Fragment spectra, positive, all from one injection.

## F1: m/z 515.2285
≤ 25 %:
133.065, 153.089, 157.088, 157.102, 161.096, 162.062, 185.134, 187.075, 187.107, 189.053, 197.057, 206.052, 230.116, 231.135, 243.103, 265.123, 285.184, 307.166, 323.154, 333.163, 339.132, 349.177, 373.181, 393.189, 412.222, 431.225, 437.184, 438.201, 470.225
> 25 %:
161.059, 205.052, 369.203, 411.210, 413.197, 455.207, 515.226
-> Ion formula probably C28H35O9+. Confidence 0.59. Elutes at 5.3 min.
Peak formulas, by exact mass: 133.065 C9H9O+ | 153.089 C9H13O2+ | 157.102 C12H13+ | 161.059 C10H9O2+ | 161.096 C11H13O+ | 185.134 C14H17+ | 187.075 C12H11O2+ | 189.053 C11H9O3+ | 243.103 C15H15O3+ | 265.123 C18H17O2+ | 285.184 C19H25O2+ | 307.166 C21H23O2+ | 333.163 C26H21+ | 349.177 C23H25O3+ | 369.203 C23H29O4+ | 373.181 C25H25O3+ | 393.189 C21H29O7+ | 413.197 C24H29O6+ | 455.207 C26H31O7+ | 515.226 C28H35O9+ precursor

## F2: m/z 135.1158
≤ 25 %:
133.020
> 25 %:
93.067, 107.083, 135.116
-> Composition C10H15+; not identified further. This scan alone may not settle the call. Some main peaks are unassigned, so the spectrum may be mixed. Elutes at 5.5 min.

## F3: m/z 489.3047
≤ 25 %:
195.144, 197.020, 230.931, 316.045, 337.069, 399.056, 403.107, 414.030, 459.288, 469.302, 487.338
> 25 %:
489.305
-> Ion formula probably C23H46NaO9+. Another ion of the same compound would help confirm this. Elutes at 5.5 min.

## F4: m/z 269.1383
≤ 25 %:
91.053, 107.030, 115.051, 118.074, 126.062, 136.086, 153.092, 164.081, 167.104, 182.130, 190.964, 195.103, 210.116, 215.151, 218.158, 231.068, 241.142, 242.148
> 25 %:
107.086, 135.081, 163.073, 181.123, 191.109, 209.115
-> Composition C14H21O5+; not identified further. This scan alone may not settle the call. Confidence 0.90. Elutes at 5.7 min.
Peak formulas, by exact mass: 91.053 C7H7+ | 107.086 C8H11+ | 135.081 C9H11O+ | 181.123 C11H17O2+ | 209.115 C12H17O3+ | 241.142 C13H21O4+

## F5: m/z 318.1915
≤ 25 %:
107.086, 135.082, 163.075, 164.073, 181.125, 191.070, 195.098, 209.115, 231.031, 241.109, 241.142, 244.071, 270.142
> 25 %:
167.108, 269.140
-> Composition C15H28NO6+; not identified further. This scan alone may not settle the call. Elutes at 5.7 min.

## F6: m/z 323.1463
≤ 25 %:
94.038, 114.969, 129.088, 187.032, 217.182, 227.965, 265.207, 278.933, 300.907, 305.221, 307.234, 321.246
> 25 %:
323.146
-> Composition C15H24NaO6+; not identified further. Another ion of the same compound would help confirm this. Elutes at 5.8 min.

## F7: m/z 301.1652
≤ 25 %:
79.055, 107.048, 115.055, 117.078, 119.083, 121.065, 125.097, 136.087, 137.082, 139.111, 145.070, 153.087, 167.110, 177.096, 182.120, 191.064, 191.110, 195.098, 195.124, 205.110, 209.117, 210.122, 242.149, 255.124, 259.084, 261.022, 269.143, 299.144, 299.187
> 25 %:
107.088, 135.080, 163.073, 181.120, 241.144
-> Composition C15H25O6+; not identified further. This scan alone may not settle the call. Some main peaks are unassigned, so the spectrum may be mixed. Elutes at 5.8 min.

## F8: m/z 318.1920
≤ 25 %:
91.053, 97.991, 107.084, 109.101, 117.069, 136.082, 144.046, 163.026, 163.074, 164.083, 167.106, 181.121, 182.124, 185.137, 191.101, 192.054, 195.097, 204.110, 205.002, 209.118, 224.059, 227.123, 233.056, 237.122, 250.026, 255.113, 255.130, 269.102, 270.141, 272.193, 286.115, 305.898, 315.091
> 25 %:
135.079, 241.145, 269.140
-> Likely formula C15H24O6 ([M+NH4]+, ion C15H28NO6+). Elutes at 5.8 min.

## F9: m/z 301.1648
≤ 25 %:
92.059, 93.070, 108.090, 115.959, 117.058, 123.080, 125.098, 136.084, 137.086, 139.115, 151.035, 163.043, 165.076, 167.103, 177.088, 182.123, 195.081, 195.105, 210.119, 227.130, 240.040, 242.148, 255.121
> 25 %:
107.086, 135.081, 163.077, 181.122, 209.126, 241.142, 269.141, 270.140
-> Ion formula probably C15H25O6+. Another ion of the same compound would help confirm this. Confidence 0.88. Elutes at 5.8 min.
Peak formulas, by exact mass: 93.070 C7H9+ | 107.086 C8H11+ | 123.080 C8H11O+ | 135.081 C9H11O+ | 165.076 C6H13O5+ | 181.122 C11H17O2+ | 241.142 C13H21O4+ | 255.121 C13H19O5+

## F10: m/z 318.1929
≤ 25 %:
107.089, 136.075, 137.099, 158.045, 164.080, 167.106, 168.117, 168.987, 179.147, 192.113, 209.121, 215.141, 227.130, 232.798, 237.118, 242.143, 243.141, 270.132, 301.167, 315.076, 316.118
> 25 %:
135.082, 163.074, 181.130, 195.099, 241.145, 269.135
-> Composition C15H28NO6+; not identified further. This scan alone may not settle the call. Elutes at 5.8 min.

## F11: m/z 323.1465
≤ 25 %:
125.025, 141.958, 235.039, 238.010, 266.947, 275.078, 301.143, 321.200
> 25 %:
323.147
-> Composition C15H24NaO6+; not identified further. Another ion of the same compound would help confirm this. Elutes at 5.9 min.

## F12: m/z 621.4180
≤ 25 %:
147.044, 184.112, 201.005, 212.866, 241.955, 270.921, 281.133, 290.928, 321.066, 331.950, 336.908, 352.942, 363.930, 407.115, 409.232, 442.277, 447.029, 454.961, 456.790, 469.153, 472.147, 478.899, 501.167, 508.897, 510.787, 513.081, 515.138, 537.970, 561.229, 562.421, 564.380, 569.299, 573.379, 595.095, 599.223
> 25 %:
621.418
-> Composition C30H62NaO11+; not identified further. Another ion of the same compound would help confirm this. Elutes at 5.9 min.

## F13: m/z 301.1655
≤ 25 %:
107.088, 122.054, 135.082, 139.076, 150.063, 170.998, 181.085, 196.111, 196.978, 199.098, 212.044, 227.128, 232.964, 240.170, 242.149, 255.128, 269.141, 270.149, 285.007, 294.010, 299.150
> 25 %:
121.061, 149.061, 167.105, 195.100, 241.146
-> Ion formula probably C15H25O6+. Another ion of the same compound would help confirm this. Elutes at 5.9 min.

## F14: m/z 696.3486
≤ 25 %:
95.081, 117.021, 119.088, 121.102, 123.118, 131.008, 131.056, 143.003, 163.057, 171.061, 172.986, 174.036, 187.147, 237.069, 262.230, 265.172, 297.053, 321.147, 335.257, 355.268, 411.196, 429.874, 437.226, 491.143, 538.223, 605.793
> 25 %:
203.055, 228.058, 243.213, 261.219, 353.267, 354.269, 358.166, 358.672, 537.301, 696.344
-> Unknown. Elutes at 6.3 min.

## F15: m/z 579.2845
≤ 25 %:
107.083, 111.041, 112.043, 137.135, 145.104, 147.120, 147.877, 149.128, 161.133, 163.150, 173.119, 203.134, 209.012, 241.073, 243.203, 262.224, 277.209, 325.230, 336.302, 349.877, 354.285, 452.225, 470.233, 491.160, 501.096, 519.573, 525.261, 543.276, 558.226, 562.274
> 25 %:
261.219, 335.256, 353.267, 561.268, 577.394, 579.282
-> Ion formula probably C27H47O11S+. Confidence 0.69. Elutes at 6.4 min.
Peak formulas, by exact mass: 145.104 C8H17S+ | 147.120 C8H19S+ | 161.133 C12H17+ | 209.012 C6H9O6S+ | 241.073 C8H17O6S+ | 261.219 C18H29O+ | 335.256 C21H35O3+ | 353.267 C21H37O4+ | 543.276 C27H43O11+ | 561.268 C27H45O10S+ | 579.282 C27H47O11S+ precursor

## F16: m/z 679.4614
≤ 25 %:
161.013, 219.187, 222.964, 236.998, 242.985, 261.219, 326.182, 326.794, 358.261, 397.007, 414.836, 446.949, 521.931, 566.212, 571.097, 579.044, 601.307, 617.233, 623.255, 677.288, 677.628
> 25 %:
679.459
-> Ion formula probably C33H68NaO12+. Another ion of the same compound would help confirm this. Elutes at 6.4 min.

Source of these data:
Organism: Citrus medica
Mass spectrometer: maXis 4G
Strain: Citron
Material: leaf
Extract: ethanol
Study: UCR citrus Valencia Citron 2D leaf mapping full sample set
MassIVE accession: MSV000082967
